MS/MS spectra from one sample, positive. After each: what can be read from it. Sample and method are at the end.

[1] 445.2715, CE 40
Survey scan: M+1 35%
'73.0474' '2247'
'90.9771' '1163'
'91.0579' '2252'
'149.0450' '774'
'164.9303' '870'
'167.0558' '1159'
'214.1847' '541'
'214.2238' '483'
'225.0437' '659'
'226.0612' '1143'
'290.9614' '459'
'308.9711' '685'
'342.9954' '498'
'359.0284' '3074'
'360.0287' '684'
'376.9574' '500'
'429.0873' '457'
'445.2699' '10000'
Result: Likely siloxane background ion. Estimated probability 0.95. Eluted at 678 s.

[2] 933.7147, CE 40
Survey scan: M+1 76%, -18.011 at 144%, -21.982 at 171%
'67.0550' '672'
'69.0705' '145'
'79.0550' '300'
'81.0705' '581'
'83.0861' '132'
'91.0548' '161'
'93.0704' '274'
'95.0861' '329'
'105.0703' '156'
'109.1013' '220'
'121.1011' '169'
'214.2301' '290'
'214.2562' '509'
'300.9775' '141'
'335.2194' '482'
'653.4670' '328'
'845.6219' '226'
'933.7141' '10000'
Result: Best ion formula, uncertain: C57H98NaO8+. Eluted at 677 s.
Assigned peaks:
- m/z 67.0550 C5H7+
- m/z 69.0705 C5H9+
- m/z 79.0550 C6H7+
- m/z 81.0705 C6H9+
- m/z 83.0861 C6H11+
- m/z 91.0548 C7H7+
- m/z 93.0704 C7H9+
- m/z 95.0861 C7H11+
- m/z 105.0703 C8H9+
- m/z 109.1013 C8H13+
- m/z 121.1011 C9H13+
- m/z 335.2194 C18H32NaO4+
- m/z 933.7141 C57H98NaO8+ (precursor)

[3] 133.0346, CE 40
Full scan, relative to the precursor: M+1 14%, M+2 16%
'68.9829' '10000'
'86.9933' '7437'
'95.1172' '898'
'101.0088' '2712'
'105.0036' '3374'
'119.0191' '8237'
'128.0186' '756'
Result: Reads as magnesium adduct ion (MgC3H9O4+). Estimated probability 0.97. Eluted at 677 s.

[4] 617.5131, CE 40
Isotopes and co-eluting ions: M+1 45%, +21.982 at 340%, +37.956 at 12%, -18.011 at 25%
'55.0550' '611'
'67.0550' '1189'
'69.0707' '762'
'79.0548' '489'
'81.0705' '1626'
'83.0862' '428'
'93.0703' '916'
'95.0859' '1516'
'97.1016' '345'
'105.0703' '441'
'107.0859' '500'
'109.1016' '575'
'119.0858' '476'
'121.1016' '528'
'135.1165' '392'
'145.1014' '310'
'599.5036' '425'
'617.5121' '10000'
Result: Best ion formula, uncertain: C39H69O5+. Eluted at 677 s.
Assigned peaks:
- m/z 55.0550 C4H7+
- m/z 67.0550 C5H7+
- m/z 69.0707 C5H9+
- m/z 79.0548 C6H7+
- m/z 81.0705 C6H9+
- m/z 83.0862 C6H11+
- m/z 93.0703 C7H9+
- m/z 95.0859 C7H11+
- m/z 97.1016 C7H13+
- m/z 105.0703 C8H9+
- m/z 107.0859 C8H11+
- m/z 109.1016 C8H13+
- m/z 119.0858 C9H11+
- m/z 121.1016 C9H13+
- m/z 135.1165 C10H15+
- m/z 145.1014 C11H13+
- m/z 599.5036 C39H67O4+ (H2O lost)
- m/z 617.5121 C39H69O5+ (precursor)

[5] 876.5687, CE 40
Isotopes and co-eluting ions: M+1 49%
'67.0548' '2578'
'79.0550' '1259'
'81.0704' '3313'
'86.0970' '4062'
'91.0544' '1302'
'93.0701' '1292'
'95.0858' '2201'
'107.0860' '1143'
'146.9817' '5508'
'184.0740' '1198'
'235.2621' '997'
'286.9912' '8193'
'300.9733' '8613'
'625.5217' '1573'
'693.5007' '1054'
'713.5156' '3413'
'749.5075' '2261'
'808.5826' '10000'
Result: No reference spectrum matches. No formula scored well. By mass alone: 107.0860 C8H11+, 95.0858 C7H11+, 93.0701 C7H9+, 91.0544 C7H7+, 86.0970 C5H12N+, 81.0704 C6H9+, 79.0550 C6H7+, 67.0548 C5H7+. Eluted at 675 s.

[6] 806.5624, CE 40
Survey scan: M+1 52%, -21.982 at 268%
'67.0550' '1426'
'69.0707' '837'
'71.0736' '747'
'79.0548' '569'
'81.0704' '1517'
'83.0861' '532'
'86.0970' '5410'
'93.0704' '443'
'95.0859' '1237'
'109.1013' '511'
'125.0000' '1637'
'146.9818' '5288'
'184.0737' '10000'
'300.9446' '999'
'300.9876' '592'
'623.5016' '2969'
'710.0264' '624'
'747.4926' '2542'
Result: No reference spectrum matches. No formula scored well. Losses from the precursor: C3H9N to 747.4926. By mass alone: 109.1013 C8H13+, 95.0859 C7H11+, 86.0970 C5H12N+, 83.0861 C6H11+, 81.0704 C6H9+, 79.0548 C6H7+, 69.0707 C5H9+, 67.0550 C5H7+. Eluted at 679 s.

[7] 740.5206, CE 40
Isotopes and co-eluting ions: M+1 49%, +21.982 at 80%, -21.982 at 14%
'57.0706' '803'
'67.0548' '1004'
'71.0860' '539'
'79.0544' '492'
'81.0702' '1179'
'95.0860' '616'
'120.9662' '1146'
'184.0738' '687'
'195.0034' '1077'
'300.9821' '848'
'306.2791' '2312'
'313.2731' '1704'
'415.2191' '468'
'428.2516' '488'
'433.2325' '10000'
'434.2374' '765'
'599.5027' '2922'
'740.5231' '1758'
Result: Composition C41H75NO8P+; not identified further. This scan alone may not settle the call. Eluted at 675 s.

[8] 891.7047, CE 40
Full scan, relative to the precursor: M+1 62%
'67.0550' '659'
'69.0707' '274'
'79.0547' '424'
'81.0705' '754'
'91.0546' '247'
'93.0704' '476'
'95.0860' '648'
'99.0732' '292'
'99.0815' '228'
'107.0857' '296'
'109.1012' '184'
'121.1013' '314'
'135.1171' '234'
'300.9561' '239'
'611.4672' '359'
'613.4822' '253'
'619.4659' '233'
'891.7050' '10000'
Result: C55H96NaO7+; most likely C55H96O7 as [M+Na]+. No structure assigned. Class: Glycerolipids. Estimated probability 0.77. Eluted at 678 s.
Assigned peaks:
- m/z 67.0550 C5H7+
- m/z 69.0707 C5H9+
- m/z 79.0547 C6H7+
- m/z 81.0705 C6H9+
- m/z 91.0546 C7H7+
- m/z 93.0704 C7H9+
- m/z 95.0860 C7H11+
- m/z 99.0815 C6H11O+
- m/z 107.0857 C8H11+
- m/z 109.1012 C8H13+
- m/z 121.1013 C9H13+
- m/z 135.1171 C10H15+
- m/z 891.7050 C55H96NaO7+ (precursor)

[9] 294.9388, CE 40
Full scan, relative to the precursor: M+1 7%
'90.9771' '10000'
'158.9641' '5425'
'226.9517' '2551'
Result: Likely inorganic or metal-containing ion. Estimated probability 0.80. Eluted at 674 s.

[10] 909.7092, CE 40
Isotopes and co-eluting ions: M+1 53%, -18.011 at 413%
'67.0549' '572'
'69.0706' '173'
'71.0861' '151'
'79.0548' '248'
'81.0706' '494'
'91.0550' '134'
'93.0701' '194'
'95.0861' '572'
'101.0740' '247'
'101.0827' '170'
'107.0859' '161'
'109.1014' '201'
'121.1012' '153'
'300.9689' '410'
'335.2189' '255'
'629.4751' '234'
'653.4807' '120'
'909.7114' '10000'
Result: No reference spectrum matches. No formula scored well. By mass alone: 121.1012 C9H13+, 109.1014 C8H13+, 107.0859 C8H11+, 101.0827 C3H9N4+, 95.0861 C7H11+, 93.0701 C7H9+, 91.0550 C7H7+, 81.0706 C6H9+, 79.0548 C6H7+, 71.0861 C5H11+, 69.0706 C5H9+, 67.0549 C5H7+. Eluted at 679 s.

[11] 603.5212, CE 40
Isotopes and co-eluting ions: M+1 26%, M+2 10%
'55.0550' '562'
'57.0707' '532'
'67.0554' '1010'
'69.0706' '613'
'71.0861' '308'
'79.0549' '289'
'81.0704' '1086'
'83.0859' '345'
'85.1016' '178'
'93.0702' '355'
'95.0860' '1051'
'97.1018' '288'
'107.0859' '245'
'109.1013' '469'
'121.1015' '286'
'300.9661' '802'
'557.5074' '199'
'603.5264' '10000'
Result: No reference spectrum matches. No formula scored well. By mass alone: 121.1015 C9H13+, 109.1013 C8H13+, 107.0859 C8H11+, 97.1018 C7H13+, 95.0860 C7H11+, 93.0702 C7H9+, 85.1016 C6H13+, 83.0859 C6H11+, 81.0704 C6H9+, 79.0549 C6H7+, 71.0861 C5H11+, 69.0706 C5H9+, 55.0550 C4H7+. Eluted at 678 s.

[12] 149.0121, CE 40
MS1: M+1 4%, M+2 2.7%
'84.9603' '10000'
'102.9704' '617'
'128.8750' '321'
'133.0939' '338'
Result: Likely inorganic or metal-containing ion. Estimated probability 0.65. Eluted at 676 s.

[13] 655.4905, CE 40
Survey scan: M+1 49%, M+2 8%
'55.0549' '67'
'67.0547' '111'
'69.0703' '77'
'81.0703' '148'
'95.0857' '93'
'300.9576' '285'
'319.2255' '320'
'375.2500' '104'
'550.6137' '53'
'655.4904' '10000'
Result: C39H68NaO6+; most likely C39H68O6 as [M+Na]+. No structure assigned. Estimated probability 0.89. Eluted at 676 s.
Assigned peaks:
- m/z 55.0549 C4H7+
- m/z 67.0547 C5H7+
- m/z 69.0703 C5H9+
- m/z 81.0703 C6H9+
- m/z 95.0857 C7H11+
- m/z 319.2255 C18H32NaO3+
- m/z 655.4904 C39H68NaO6+ (precursor)

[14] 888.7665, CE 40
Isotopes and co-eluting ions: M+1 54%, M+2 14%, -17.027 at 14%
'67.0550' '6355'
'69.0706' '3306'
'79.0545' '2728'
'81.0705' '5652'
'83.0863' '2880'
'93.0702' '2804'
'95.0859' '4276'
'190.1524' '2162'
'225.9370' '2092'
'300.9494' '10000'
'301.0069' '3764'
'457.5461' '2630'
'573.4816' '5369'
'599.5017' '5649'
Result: Composition C55H102NO7+; not identified further. This ion alone may not settle the call. Eluted at 678 s.

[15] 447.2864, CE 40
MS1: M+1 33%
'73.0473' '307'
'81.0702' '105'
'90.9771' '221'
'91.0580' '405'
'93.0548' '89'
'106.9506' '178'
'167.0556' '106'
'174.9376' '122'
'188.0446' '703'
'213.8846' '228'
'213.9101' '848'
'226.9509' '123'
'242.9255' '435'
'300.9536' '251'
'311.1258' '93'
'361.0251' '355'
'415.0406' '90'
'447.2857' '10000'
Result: Best ion formula, uncertain: C28H40NaO3+. Eluted at 677 s.

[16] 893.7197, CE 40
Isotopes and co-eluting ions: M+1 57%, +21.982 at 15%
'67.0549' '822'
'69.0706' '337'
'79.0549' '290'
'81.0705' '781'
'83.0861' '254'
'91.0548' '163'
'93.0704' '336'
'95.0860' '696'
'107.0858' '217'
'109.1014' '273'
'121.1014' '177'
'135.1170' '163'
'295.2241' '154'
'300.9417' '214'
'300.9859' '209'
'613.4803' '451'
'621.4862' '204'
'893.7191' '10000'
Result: Best ion formula, uncertain: C55H98NaO7+. Eluted at 678 s.
Assigned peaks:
- m/z 67.0549 C5H7+
- m/z 69.0706 C5H9+
- m/z 79.0549 C6H7+
- m/z 81.0705 C6H9+
- m/z 83.0861 C6H11+
- m/z 91.0548 C7H7+
- m/z 93.0704 C7H9+
- m/z 95.0860 C7H11+
- m/z 107.0858 C8H11+
- m/z 109.1014 C8H13+
- m/z 121.1014 C9H13+
- m/z 135.1170 C10H15+
- m/z 613.4803 C37H66NaO5+
- m/z 621.4862 C39H66NaO4+
- m/z 893.7191 C55H98NaO7+ (precursor)

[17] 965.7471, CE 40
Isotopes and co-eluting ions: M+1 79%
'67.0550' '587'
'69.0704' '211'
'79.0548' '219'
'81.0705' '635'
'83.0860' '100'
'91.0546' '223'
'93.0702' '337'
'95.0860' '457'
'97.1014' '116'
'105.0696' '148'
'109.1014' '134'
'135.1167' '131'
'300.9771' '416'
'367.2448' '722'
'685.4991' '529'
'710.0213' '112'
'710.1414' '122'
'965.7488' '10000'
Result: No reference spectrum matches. No formula scored well. By mass alone: 135.1167 C10H15+, 109.1014 C8H13+, 97.1014 C7H13+, 95.0860 C7H11+, 93.0702 C7H9+, 91.0546 C7H7+, 83.0860 C6H11+, 81.0705 C6H9+, 79.0548 C6H7+, 69.0704 C5H9+, 67.0550 C5H7+. Eluted at 676 s.

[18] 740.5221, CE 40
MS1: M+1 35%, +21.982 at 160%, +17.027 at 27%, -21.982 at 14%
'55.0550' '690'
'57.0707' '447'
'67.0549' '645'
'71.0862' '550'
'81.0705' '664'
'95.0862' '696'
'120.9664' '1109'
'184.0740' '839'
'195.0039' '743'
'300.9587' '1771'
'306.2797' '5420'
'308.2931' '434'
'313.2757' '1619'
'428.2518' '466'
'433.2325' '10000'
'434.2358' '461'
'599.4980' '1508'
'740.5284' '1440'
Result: Best ion formula, uncertain: C39H76NNaO8P+. Estimated probability 0.59. Eluted at 678 s.
Assigned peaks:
- m/z 55.0550 C4H7+
- m/z 57.0707 C4H9+
- m/z 67.0549 C5H7+
- m/z 71.0862 C5H11+
- m/z 81.0705 C6H9+
- m/z 95.0862 C7H11+
- m/z 195.0039 C3H9NaO6P+
- m/z 306.2797 C20H36NO+
- m/z 308.2931 C18H39NNaO+
- m/z 313.2757 C19H37O3+
- m/z 433.2325 C19H39NaO7P+
- m/z 740.5284 C39H76NNaO8P+ (precursor)

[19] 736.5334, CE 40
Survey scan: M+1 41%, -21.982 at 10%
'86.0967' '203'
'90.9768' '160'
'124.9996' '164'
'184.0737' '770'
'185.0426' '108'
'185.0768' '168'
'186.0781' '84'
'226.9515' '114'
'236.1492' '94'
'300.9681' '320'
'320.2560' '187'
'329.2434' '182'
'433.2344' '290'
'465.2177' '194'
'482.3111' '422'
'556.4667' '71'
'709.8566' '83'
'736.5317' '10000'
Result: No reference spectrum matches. No formula scored well. By mass alone: 86.0967 C5H12N+. Eluted at 676 s.

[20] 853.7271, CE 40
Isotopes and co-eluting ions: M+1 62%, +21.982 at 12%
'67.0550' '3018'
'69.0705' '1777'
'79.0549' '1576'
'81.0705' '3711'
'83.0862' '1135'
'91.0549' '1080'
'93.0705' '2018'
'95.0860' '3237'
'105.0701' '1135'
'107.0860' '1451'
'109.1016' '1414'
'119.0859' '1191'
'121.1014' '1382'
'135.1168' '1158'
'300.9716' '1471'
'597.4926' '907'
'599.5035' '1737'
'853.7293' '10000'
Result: C53H98NaO6+; most likely C53H98O6 as [M+Na]+. No structure assigned. Class: Glycerolipids. Estimated probability 0.72. Eluted at 676 s.
Assigned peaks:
- m/z 67.0550 C5H7+
- m/z 69.0705 C5H9+
- m/z 79.0549 C6H7+
- m/z 81.0705 C6H9+
- m/z 83.0862 C6H11+
- m/z 91.0549 C7H7+
- m/z 93.0705 C7H9+
- m/z 95.0860 C7H11+
- m/z 105.0701 C8H9+
- m/z 107.0860 C8H11+
- m/z 109.1016 C8H13+
- m/z 119.0859 C9H11+
- m/z 121.1014 C9H13+
- m/z 135.1168 C10H15+
- m/z 853.7293 C53H98NaO6+ (precursor)

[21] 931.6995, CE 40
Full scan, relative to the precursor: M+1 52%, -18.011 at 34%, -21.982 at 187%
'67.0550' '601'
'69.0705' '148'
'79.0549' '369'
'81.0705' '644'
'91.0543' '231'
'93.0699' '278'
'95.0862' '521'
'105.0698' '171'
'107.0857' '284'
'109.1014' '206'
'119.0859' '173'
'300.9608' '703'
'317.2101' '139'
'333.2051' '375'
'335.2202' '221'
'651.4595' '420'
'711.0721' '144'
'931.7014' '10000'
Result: Best ion formula, uncertain: C57H96NaO8+. Estimated probability 0.68. Eluted at 677 s.
Assigned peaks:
- m/z 67.0550 C5H7+
- m/z 69.0705 C5H9+
- m/z 79.0549 C6H7+
- m/z 81.0705 C6H9+
- m/z 91.0543 C7H7+
- m/z 93.0699 C7H9+
- m/z 95.0862 C7H11+
- m/z 105.0698 C8H9+
- m/z 107.0857 C8H11+
- m/z 109.1014 C8H13+
- m/z 119.0859 C9H11+
- m/z 317.2101 C18H30NaO3+
- m/z 333.2051 C18H30NaO4+
- m/z 335.2202 C18H32NaO4+
- m/z 651.4595 C39H64NaO6+
- m/z 931.7014 C57H96NaO8+ (precursor)

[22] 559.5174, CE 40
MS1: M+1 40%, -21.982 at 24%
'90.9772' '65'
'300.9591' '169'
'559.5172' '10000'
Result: Likely inorganic or metal-containing ion. This scan alone may not settle the call. Estimated probability 0.78. Eluted at 676 s.

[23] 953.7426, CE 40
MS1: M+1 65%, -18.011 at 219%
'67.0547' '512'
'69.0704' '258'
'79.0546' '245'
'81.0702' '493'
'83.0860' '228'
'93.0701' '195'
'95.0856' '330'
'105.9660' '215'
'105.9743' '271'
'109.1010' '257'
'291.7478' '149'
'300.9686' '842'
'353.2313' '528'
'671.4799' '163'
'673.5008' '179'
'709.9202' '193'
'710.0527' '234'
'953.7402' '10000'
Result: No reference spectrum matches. No formula scored well. By mass alone: 109.1010 C8H13+, 95.0856 C7H11+, 93.0701 C7H9+, 83.0860 C6H11+, 81.0702 C6H9+, 79.0546 C6H7+, 69.0704 C5H9+, 67.0547 C5H7+. Eluted at 679 s.

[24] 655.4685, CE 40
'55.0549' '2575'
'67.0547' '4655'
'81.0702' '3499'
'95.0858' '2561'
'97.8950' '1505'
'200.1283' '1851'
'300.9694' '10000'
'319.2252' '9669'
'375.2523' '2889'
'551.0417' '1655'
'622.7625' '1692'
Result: Best ion formula, uncertain: C39H68KO5+. This ion alone may not settle the call. The spectrum may be mixed. Eluted at 678 s.

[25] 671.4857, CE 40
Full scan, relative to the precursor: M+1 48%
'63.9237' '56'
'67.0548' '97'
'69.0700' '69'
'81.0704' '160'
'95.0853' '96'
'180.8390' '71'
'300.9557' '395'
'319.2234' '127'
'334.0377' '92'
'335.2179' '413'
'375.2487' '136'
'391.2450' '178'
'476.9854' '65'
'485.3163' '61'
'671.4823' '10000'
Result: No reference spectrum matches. No formula scored well. By mass alone: 95.0853 C7H11+, 81.0704 C6H9+, 69.0700 C5H9+, 67.0548 C5H7+. Eluted at 677 s.

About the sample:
Sample origin: Triticum aestivum
Mass spectrometer: Thermo Q Exactive HF-X Orbitrap
Strain: Zhoumai 22
Method: positive polarity, C18
Extract: 80% methanol
Material: grain
Sample metadata: chromatography: Reversed phase; Thermo Hypersil GOLD C18 (100 x 2.1mm, 1.9um); cultivar: ZM22
Study: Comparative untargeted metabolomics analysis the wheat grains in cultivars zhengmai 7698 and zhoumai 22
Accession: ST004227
